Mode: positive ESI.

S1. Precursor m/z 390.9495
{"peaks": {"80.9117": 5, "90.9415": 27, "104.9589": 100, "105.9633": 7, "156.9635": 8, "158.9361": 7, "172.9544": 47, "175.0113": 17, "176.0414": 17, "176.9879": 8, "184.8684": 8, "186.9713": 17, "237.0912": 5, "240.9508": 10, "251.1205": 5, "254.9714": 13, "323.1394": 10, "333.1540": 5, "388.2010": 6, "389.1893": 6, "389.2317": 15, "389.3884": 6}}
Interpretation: Reads as inorganic or metal-containing ion. (p = 0.80). Retention 456 s.

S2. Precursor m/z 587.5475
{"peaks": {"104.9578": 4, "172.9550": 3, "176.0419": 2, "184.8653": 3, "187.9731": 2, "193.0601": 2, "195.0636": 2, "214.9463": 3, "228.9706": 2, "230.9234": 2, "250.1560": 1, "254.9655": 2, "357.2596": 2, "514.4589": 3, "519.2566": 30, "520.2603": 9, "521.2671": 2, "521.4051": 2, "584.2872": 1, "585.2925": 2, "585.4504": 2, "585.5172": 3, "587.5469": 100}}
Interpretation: Reads as inorganic or metal-containing ion. A better scan would help confirm this. (p = 0.78). Retention 419 s.

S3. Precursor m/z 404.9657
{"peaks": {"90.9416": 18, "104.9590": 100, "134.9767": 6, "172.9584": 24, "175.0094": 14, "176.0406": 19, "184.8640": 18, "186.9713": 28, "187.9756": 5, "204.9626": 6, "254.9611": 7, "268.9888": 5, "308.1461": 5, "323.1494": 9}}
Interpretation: Reads as inorganic or metal-containing ion. (p = 0.80). Retention 464 s.

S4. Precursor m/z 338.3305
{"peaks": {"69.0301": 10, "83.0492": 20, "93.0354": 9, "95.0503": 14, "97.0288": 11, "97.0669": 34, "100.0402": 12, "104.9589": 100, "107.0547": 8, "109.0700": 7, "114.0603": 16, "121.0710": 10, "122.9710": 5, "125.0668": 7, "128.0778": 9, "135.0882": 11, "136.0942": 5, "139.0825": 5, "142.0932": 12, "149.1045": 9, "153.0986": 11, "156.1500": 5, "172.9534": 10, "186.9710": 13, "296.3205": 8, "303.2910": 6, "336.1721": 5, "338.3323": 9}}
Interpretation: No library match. Formula: undetermined. Small ions: 97.0288 C5H5O2+, 83.0492 C5H7O+. Retention 411 s.

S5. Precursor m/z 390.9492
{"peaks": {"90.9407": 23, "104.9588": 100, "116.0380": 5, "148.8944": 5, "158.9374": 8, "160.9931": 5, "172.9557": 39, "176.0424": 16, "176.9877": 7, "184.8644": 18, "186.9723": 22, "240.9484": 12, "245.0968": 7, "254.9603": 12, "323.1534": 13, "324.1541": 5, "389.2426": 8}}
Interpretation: Reads as inorganic or metal-containing ion. (p = 0.80). Retention 414 s.

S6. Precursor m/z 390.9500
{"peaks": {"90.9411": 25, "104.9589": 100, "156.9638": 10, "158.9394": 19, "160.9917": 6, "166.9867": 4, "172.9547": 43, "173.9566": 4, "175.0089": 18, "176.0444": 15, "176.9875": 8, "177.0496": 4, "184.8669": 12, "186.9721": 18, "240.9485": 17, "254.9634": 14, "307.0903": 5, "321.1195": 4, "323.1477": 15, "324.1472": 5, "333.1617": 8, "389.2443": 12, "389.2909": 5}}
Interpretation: Reads as inorganic or metal-containing ion. (p = 0.80). Retention 479 s.

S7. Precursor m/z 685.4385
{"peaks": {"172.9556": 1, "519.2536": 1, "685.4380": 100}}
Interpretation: Ion formula probably C42H63NaO4P+. This ion alone may not settle the call. Retention 485 s.

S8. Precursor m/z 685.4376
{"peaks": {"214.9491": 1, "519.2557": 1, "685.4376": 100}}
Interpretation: Ion formula probably C42H63NaO4P+. This ion alone may not settle the call. Retention 483 s.

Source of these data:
Organism or sample type: Paenibacillus
Mass spectrometer: impact HD
Medium: BHI
Time: 48 h
Material: bacterial culture extract
Treatment: coffee extract
Dataset: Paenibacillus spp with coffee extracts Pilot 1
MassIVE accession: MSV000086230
